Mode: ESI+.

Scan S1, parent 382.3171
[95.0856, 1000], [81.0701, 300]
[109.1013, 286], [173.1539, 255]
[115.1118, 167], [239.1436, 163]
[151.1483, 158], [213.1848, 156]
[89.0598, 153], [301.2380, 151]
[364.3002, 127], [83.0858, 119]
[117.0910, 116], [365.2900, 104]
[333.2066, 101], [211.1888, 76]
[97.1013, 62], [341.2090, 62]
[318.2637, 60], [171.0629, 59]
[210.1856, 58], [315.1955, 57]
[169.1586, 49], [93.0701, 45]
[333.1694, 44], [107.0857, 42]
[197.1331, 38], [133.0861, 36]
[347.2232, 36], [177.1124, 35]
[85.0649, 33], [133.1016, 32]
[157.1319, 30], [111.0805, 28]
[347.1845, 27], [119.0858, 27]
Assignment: Fragments with one fitting formula: 173.1539 C10H21O2+, 151.1483 C11H19+, 117.0910 C6H13O2+, 115.1118 C7H15O+, 109.1013 C8H13+, 97.1013 C7H13+, 95.0856 C7H11+, 89.0598 C4H9O2+, 83.0858 C6H11+, 81.0701 C6H9+. Formula: undetermined. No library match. RT = 9.7 min

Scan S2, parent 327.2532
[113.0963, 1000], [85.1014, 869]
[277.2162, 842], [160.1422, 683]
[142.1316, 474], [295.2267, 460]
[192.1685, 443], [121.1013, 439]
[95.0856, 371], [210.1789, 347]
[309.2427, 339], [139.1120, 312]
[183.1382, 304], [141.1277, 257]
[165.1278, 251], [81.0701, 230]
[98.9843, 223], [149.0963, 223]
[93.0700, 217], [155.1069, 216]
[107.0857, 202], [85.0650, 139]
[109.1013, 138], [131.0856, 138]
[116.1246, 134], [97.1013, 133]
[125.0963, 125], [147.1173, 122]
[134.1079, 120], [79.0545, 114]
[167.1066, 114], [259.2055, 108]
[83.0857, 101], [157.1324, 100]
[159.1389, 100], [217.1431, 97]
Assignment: Fragments with one fitting formula: 165.1278 C11H17O+, 155.1069 C9H15O2+, 141.1277 C9H17O+, 139.1120 C9H15O+, 125.0963 C8H13O+, 121.1013 C9H13+, 113.0963 C7H13O+, 109.1013 C8H13+, 107.0857 C8H11+, 97.1013 C7H13+, 95.0856 C7H11+, 93.0700 C7H9+, 85.1014 C6H13+, 85.0650 C5H9O+, 83.0857 C6H11+, 81.0701 C6H9+, 79.0545 C6H7+. Formula: undetermined. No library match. RT = 9.6 min

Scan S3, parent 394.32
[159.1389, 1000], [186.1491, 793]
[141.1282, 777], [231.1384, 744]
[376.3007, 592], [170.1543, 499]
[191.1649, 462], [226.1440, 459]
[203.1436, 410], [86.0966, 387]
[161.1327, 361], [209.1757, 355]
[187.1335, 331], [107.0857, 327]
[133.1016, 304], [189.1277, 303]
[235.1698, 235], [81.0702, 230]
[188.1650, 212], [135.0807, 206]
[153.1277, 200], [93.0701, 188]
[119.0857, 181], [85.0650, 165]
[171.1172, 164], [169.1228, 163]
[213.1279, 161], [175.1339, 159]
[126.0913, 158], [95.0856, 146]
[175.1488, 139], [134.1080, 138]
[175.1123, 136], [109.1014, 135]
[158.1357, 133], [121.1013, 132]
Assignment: Fragments with one fitting formula: 171.1172 C13H15+, 170.1543 C10H20NO+, 169.1228 C10H17O2+, 161.1327 C12H17+, 153.1277 C10H17O+, 135.0807 C9H11O+, 133.1016 C10H13+, 126.0913 C7H12NO+, 121.1013 C9H13+, 119.0857 C9H11+, 109.1014 C8H13+, 107.0857 C8H11+, 95.0856 C7H11+, 93.0701 C7H9+, 86.0966 C5H12N+, 85.0650 C5H9O+, 81.0702 C6H9+. Formula: undetermined. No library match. RT = 10.0 min

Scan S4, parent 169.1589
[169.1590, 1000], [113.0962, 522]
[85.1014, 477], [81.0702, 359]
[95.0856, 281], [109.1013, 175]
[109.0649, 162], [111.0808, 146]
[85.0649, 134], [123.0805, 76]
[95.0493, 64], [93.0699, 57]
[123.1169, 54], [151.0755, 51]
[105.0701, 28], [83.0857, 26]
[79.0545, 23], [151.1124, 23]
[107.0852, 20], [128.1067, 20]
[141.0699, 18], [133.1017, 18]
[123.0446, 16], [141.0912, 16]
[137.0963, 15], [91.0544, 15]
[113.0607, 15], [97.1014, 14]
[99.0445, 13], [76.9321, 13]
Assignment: Fragments with one fitting formula: 123.1169 C9H15+, 113.0962 C7H13O+, 111.0808 C7H11O+, 109.1013 C8H13+, 95.0856 C7H11+, 85.1014 C6H13+, 85.0649 C5H9O+, 81.0702 C6H9+. Formula: undetermined. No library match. RT = 10.0 min

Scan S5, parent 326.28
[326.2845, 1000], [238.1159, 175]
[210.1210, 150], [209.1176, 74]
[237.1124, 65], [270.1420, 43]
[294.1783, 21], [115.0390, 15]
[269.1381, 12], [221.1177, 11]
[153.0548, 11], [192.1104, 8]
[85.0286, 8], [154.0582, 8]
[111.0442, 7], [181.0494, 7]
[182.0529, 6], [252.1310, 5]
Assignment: Fragments with one fitting formula: 115.0390 C5H7O3+. Formula: undetermined. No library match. RT = 10.1 min

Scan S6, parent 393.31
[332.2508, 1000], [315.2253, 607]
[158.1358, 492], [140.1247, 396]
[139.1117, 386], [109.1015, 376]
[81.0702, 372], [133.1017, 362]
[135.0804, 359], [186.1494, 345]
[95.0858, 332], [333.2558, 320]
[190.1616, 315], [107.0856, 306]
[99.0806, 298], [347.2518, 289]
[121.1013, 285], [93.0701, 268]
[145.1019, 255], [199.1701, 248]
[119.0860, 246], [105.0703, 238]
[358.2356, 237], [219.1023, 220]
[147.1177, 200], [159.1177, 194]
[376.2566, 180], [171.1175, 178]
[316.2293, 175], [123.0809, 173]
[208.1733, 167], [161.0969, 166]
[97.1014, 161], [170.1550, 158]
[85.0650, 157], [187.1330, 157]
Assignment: Fragments with one fitting formula: 171.1175 C13H15+, 145.1019 C11H13+, 139.1117 C9H15O+, 135.0804 C9H11O+, 133.1017 C10H13+, 123.0809 C8H11O+, 121.1013 C9H13+, 119.0860 C9H11+, 109.1015 C8H13+, 107.0856 C8H11+, 105.0703 C8H9+, 99.0806 C6H11O+, 97.1014 C7H13+, 95.0858 C7H11+, 93.0701 C7H9+, 85.0650 C5H9O+, 81.0702 C6H9+. Formula: undetermined. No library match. RT = 10.1 min

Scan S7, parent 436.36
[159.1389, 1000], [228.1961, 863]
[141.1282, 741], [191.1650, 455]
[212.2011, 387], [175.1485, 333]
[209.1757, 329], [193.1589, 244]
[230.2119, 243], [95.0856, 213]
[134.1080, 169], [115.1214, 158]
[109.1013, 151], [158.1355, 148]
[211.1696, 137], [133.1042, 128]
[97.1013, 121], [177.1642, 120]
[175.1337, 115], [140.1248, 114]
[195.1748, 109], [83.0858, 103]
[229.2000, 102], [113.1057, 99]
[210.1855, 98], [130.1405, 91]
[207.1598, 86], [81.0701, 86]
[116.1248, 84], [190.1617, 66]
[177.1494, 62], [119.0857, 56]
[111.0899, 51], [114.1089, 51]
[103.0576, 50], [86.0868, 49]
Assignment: Fragments with one fitting formula: 141.1282 C9H17O+, 119.0857 C9H11+, 109.1013 C8H13+, 97.1013 C7H13+, 95.0856 C7H11+, 83.0858 C6H11+, 81.0701 C6H9+. Formula: undetermined. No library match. RT = 10.7 min

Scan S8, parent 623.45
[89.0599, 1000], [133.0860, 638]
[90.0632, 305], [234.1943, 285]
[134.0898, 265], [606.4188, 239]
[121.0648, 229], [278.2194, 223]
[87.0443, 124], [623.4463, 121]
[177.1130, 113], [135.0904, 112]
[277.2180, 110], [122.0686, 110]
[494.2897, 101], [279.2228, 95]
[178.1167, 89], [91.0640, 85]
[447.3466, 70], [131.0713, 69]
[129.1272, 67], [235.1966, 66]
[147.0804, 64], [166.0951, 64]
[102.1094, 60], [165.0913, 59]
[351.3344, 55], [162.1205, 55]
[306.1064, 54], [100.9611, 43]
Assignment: Fragments with one fitting formula: 165.0913 C10H13O2+, 133.0860 C6H13O3+, 129.1272 C8H17O+, 121.0648 C8H9O+, 89.0599 C4H9O2+, 87.0443 C4H7O2+. Formula: undetermined. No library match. RT = 10.4 min

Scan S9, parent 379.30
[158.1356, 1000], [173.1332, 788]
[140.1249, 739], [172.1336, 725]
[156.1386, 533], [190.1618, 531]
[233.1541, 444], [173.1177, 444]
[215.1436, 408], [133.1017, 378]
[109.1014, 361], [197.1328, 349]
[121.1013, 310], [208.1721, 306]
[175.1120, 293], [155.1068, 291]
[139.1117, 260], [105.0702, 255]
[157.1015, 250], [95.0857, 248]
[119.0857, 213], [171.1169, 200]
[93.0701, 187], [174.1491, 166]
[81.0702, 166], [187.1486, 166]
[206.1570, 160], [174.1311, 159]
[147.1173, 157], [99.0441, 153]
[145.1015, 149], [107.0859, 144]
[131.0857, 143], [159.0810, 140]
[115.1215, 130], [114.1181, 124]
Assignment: Fragments with one fitting formula: 174.1491 C9H20NO2+, 173.1332 C13H17+, 173.1177 C9H17O3+, 172.1336 C9H18NO2+, 171.1169 C13H15+, 157.1015 C12H13+, 156.1386 C9H18NO+, 155.1068 C9H15O2+, 147.1173 C11H15+, 145.1015 C11H13+, 139.1117 C9H15O+, 133.1017 C10H13+, 131.0857 C10H11+, 121.1013 C9H13+, 119.0857 C9H11+, 109.1014 C8H13+, 107.0859 C8H11+, 105.0702 C8H9+, 99.0441 C5H7O2+, 95.0857 C7H11+, 93.0701 C7H9+, 81.0702 C6H9+. Formula: undetermined. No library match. RT = 9.8 min

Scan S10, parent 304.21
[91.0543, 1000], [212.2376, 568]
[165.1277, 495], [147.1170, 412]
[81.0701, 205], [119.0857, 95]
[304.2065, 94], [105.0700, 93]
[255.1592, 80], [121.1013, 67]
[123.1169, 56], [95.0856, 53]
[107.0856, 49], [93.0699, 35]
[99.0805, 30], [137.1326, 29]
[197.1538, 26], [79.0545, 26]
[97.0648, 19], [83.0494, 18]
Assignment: Fragments with one fitting formula: 147.1170 C11H15+, 123.1169 C9H15+, 121.1013 C9H13+, 119.0857 C9H11+, 105.0700 C8H9+, 95.0856 C7H11+, 91.0543 C7H7+, 81.0701 C6H9+. Formula: undetermined. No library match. RT = 10.0 min

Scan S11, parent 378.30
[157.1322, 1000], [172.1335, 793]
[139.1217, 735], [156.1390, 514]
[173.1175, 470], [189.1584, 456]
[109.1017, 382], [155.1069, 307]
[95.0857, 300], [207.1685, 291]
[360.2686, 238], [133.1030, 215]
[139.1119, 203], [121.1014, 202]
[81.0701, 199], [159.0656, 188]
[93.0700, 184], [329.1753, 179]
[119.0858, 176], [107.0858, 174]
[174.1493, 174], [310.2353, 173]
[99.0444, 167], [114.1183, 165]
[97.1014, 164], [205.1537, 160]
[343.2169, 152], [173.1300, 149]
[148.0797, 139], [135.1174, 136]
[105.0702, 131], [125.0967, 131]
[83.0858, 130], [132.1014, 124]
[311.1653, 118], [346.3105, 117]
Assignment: Fragments with one fitting formula: 174.1493 C9H20NO2+, 173.1175 C9H17O3+, 172.1335 C9H18NO2+, 159.0656 C7H11O4+, 156.1390 C9H18NO+, 155.1069 C9H15O2+, 139.1119 C9H15O+, 135.1174 C10H15+, 125.0967 C8H13O+, 121.1014 C9H13+, 119.0858 C9H11+, 109.1017 C8H13+, 107.0858 C8H11+, 105.0702 C8H9+, 99.0444 C5H7O2+, 97.1014 C7H13+, 95.0857 C7H11+, 93.0700 C7H9+, 83.0858 C6H11+, 81.0701 C6H9+. Formula: undetermined. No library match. RT = 9.8 min

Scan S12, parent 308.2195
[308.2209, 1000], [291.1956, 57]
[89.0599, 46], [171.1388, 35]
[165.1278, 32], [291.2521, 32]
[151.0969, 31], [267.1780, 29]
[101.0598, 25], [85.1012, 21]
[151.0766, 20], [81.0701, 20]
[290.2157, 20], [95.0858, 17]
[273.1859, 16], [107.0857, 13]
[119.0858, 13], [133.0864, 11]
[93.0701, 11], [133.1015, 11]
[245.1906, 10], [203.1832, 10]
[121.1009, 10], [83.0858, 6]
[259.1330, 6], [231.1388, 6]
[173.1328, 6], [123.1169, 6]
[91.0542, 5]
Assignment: Fragments with one fitting formula: 151.0969 C6H15O4+, 133.0864 C6H13O3+, 123.1169 C9H15+, 107.0857 C8H11+, 101.0598 C5H9O2+, 95.0858 C7H11+, 93.0701 C7H9+, 91.0542 C7H7+, 89.0599 C4H9O2+, 85.1012 C6H13+, 83.0858 C6H11+, 81.0701 C6H9+. Formula: undetermined. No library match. RT = 10.0 min

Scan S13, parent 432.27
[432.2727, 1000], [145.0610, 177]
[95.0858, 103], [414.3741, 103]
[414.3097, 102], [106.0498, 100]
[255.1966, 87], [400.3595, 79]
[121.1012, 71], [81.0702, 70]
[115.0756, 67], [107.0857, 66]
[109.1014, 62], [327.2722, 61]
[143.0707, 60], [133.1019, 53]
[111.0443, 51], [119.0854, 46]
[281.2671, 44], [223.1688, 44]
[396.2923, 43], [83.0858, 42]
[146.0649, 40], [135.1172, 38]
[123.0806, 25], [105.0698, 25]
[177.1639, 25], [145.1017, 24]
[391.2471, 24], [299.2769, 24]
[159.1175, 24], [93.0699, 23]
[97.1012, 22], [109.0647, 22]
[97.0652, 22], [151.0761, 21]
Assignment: Fragments with one fitting formula: 159.1175 C12H15+, 151.0761 C9H11O2+, 145.1017 C11H13+, 145.0610 C5H9N2O3+, 143.0707 C7H11O3+, 135.1172 C10H15+, 133.1019 C10H13+, 123.0806 C8H11O+, 121.1012 C9H13+, 119.0854 C9H11+, 115.0756 C6H11O2+, 111.0443 C6H7O2+, 109.1014 C8H13+, 109.0647 C7H9O+, 107.0857 C8H11+, 106.0498 C3H8NO3+, 105.0698 C8H9+, 97.1012 C7H13+, 97.0652 C6H9O+, 95.0858 C7H11+, 93.0699 C7H9+, 83.0858 C6H11+, 81.0702 C6H9+. Formula: undetermined. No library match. RT = 10.3 min

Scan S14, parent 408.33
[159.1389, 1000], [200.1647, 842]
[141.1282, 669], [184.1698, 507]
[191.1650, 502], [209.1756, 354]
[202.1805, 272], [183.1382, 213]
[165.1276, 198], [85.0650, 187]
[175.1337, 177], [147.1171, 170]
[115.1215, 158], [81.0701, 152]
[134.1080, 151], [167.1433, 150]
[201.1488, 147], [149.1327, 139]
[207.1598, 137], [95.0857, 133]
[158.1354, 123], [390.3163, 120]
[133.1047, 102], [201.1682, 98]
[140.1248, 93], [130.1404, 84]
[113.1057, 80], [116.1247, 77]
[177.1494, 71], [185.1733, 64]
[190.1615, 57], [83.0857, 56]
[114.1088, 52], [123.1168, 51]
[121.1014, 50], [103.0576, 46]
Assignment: Fragments with one fitting formula: 167.1433 C11H19O+, 165.1276 C11H17O+, 149.1327 C11H17+, 147.1171 C11H15+, 123.1168 C9H15+, 121.1014 C9H13+, 95.0857 C7H11+, 85.0650 C5H9O+, 83.0857 C6H11+, 81.0701 C6H9+. Formula: undetermined. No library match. RT = 10.3 min

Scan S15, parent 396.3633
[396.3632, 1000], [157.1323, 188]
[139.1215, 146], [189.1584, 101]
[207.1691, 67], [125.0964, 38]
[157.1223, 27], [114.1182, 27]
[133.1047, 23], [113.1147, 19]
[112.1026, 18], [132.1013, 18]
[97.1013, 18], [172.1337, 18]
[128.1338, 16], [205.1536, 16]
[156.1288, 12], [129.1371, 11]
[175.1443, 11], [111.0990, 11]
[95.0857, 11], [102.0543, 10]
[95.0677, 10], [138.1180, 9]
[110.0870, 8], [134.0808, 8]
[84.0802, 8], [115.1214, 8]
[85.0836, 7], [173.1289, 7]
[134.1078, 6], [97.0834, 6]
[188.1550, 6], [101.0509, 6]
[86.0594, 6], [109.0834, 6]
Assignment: Fragments with one fitting formula: 172.1337 C9H18NO2+, 157.1223 C9H17O2+, 125.0964 C8H13O+, 97.1013 C7H13+, 95.0857 C7H11+. Formula: undetermined. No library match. RT = 10.7 min

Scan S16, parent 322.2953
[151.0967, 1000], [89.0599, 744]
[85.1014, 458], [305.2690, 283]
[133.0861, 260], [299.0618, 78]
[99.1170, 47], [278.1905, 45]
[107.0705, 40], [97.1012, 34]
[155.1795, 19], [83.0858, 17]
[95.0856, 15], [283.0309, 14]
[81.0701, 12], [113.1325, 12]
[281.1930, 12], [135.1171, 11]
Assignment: Fragments with one fitting formula: 151.0967 C6H15O4+, 89.0599 C4H9O2+, 85.1014 C6H13+. Formula: undetermined. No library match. RT = 10.5 min

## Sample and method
Source given for the study: environmental samples
Instrument: Q Exactive
Study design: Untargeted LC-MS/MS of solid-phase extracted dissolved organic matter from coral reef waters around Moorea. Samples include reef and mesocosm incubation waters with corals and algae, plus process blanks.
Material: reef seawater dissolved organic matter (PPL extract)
Setting: coral reef, Moorea
Extract: solid-phase extraction (PPL)
Project: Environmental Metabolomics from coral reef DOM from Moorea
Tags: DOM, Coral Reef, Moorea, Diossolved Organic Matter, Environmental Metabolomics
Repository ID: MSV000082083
